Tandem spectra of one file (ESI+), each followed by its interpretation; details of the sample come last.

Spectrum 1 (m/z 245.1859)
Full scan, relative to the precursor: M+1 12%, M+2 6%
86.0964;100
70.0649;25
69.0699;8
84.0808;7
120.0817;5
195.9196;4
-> Tentatively H-Leu-Ile-OH, CCC(C)C(NC(=O)C(N)CC(C)C)C(=O)O or a related isomer (C12H24N2O3, [M+H]+). Estimated probability 0.57. Observed at 992 s. Energy setting: 50.
Peak formulas, by exact mass: 69.0699 = C5H9+ | 70.0649 = C4H8N+ | 84.0808 = C5H10N+ | 86.0964 = C5H12N+

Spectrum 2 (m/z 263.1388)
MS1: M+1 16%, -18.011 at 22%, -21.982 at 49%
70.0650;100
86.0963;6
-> Likely formula C14H18N2O3 ([M+H]+, ion C14H19N2O3+). Estimated probability 0.72. Observed at 992 s. Energy setting: 50.
Possible structures for C14H18N2O3 [M+H]+ (probability): Prolylyphenylalanine, O=C(O)C(Cc1ccccc1)NC(=O)C1CCCN1: 0.27 | other: 0.73
Peak formulas, by exact mass: 70.0650 = C4H8N+ | 86.0963 = C5H12N+

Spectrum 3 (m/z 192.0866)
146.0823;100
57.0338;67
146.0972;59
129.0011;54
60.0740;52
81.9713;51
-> The ion is C7H14NO5+. This scan alone may not settle the call. Much of the strong signal is not assigned to this ion. Observed at 993 s. Energy setting: 50.

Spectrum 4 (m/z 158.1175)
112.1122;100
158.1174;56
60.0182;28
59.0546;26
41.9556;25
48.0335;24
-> Likely formula C8H15NO2 ([M+H]+, ion C8H16NO2+). Observed at 993 s. Energy setting: 50.

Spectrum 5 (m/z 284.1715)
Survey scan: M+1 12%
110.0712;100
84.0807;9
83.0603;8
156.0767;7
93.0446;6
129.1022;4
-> Tentatively Histidinyl-Lysine, NCCCCC(NC(=O)C(N)Cc1c[nH]cn1)C(=O)O or a related isomer (C12H21N5O3, [M+H]+). Estimated probability 0.51. Observed at 993 s. Energy setting: 50.
Possible structures for C12H21N5O3 [M+H]+ (probability): Histidinyl-Lysine, NCCCCC(NC(=O)C(N)Cc1c[nH]cn1)C(=O)O: 0.33 | lysylhistidine, NCCCCC(N)C(=O)NC(Cc1cnc[nH]1)C(=O)O: 0.14 | other: 0.53
Peak formulas, by exact mass: 83.0603 = C4H7N2+ | 84.0807 = C5H10N+ | 93.0446 = C5H5N2+ | 110.0712 = C5H8N3+ | 129.1022 = C6H13N2O+ | 156.0767 = C6H10N3O2+

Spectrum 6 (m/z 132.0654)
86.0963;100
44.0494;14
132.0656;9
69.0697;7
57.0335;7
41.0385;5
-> The ion is C5H10NO3+. Much of the strong signal is not assigned to this ion. The spectrum may be mixed. Observed at 993 s. Energy setting: 50.

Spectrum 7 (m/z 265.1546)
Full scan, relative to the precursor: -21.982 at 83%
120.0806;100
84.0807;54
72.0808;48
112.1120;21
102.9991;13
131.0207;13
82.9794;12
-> Likely formula C14H20N2O3 ([M+H]+, ion C14H21N2O3+). Class: Carboxylic acids and derivatives. Estimated probability 0.84. Observed at 994 s. Energy setting: 50.
Possible structures for C14H20N2O3 [M+H]+ (probability): CC(C)C(NC(=O)CNCc1ccccc1)C(=O)O: 0.13 | other: 0.87
Peak formulas, by exact mass: 72.0808 = C4H10N+ | 84.0807 = C5H10N+ | 112.1120 = C7H14N+ | 120.0806 = C8H10N+

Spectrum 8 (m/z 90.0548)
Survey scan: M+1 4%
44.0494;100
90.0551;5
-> Likely formula C3H7NO2 ([M+H]+, ion C3H8NO2+). Estimated probability 0.76. Observed at 994 s. Energy setting: 50.
Possible structures for C3H7NO2 [M+H]+ (probability): Alanine, CC(N)C(=O)O: 0.34 | Sarcosine, CNCC(=O)O: 0.03 | other: 0.63
Peak formulas, by exact mass: 44.0494 = C2H6N+ loss of CH2O2 | 90.0551 = precursor

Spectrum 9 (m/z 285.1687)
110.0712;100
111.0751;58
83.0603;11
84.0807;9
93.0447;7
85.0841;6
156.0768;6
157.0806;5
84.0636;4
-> By mass alone: 156.0768 C6H10N3O2+, 110.0712 C5H8N3+, 93.0447 C5H5N2+, 84.0807 C5H10N+, 83.0603 C4H7N2+. Commonly read as 110.0712 (histidine immonium), though other structures fit. Formula: undetermined. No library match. The spectrum may be mixed. Observed at 994 s. Energy setting: 50.

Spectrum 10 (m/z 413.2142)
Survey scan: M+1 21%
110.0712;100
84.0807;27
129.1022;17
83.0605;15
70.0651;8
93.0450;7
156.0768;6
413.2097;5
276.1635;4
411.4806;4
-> Tentatively NCCCCC(NC(=O)C(N)Cc1cnc[nH]1)C(=O)NC(CCC(=O)O)C(=O)O or a related isomer (C17H28N6O6, [M+H]+). Estimated probability 0.60. Observed at 995 s. Energy setting: 50.
Possible structures for C17H28N6O6 [M+H]+ (probability): NCCCCC(NC(=O)C(N)Cc1cnc[nH]1)C(=O)NC(CCC(=O)O)C(=O)O: 0.60 | other: 0.40
Peak formulas, by exact mass: 70.0651 = C4H8N+ | 83.0605 = C4H7N2+ | 84.0807 = C5H10N+ | 93.0450 = C5H5N2+ | 110.0712 = C5H8N3+ | 129.1022 = C6H13N2O+ | 156.0768 = C6H10N3O2+ | 413.2097 = precursor

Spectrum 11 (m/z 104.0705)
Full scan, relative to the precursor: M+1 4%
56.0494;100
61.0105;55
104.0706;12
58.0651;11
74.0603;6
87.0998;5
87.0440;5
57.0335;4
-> Likely formula C4H9NO2 ([M+H]+, ion C4H10NO2+). Estimated probability 0.86. Observed at 995 s. Energy setting: 50.
Possible structures for C4H9NO2 [M+H]+ (probability): (3-aminooxetan-3-yl)methanol, NC1(CO)COC1: 0.11 | other: 0.89
Peak formulas, by exact mass: 56.0494 = C3H6N+ loss of CH4O2 | 57.0335 = C3H5O+ loss of CH5NO | 58.0651 = C3H8N+ loss of CH2O2 | 74.0603 = C3H8NO+ loss of CH2O | 87.0440 = C4H7O2+ loss of NH3 | 104.0706 = precursor

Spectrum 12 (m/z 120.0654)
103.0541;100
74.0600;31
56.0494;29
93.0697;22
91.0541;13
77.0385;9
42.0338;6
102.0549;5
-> The ion is C4H10NO3+. The spectrum may be mixed. Observed at 995 s. Energy setting: 50.

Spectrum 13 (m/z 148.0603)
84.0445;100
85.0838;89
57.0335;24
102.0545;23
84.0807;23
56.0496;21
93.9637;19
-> [M+H]+ of C5H9NO4, probably glutamic acid, NC(CCC(=O)O)C(=O)O. Estimated probability 0.89. The spectrum may be mixed. Observed at 995 s. Energy setting: 50.
Possible structures for C5H9NO4 [M+H]+ (probability): glutamic acid, NC(CCC(=O)O)C(=O)O: 0.89 | other: 0.11
Peak formulas, by exact mass: 56.0496 = C3H6N+ loss of C2H4O4 | 57.0335 = C3H5O+ loss of C2H5NO3 | 84.0445 = C4H6NO+ loss of CH2O2 + H2O | 102.0545 = C4H8NO2+ loss of CH2O2

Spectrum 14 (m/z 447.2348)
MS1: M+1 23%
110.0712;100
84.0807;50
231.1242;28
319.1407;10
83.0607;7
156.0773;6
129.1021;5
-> [M+H]+ of C21H30N6O5; probably NCCCCC(N)C(=O)NC(Cc1cnc[nH]1)C(=O)NC(Cc1ccc(O)cc1)C(=O)O or a near isomer. Estimated probability 0.73. Observed at 996 s. Energy setting: 50.
Possible structures for C21H30N6O5 [M+H]+ (probability): NCCCCC(N)C(=O)NC(Cc1cnc[nH]1)C(=O)NC(Cc1ccc(O)cc1)C(=O)O: 0.73 | other: 0.27
Peak formulas, by exact mass: 83.0607 = C4H7N2+ | 84.0807 = C5H10N+ | 110.0712 = C5H8N3+ | 129.1021 = C6H13N2O+ | 156.0773 = C6H10N3O2+ | 231.1242 = C12H15N4O+ | 319.1407 = C15H19N4O4+

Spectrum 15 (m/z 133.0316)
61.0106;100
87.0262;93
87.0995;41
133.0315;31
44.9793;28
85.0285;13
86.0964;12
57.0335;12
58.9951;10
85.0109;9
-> Mass differences fit CH2O2 to 87.0262. By mass alone: 85.0285 C4H5O2+, 57.0335 C3H5O+. Formula: undetermined. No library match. The spectrum may be mixed. Observed at 996 s. Energy setting: 50.

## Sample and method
Source: Escherichia coli
MS platform: Thermo Orbitrap Exploris 240
Time: 2 h
Strain: clinical isolate
Material: culture supernatant
Treatment: untreated growth control
Run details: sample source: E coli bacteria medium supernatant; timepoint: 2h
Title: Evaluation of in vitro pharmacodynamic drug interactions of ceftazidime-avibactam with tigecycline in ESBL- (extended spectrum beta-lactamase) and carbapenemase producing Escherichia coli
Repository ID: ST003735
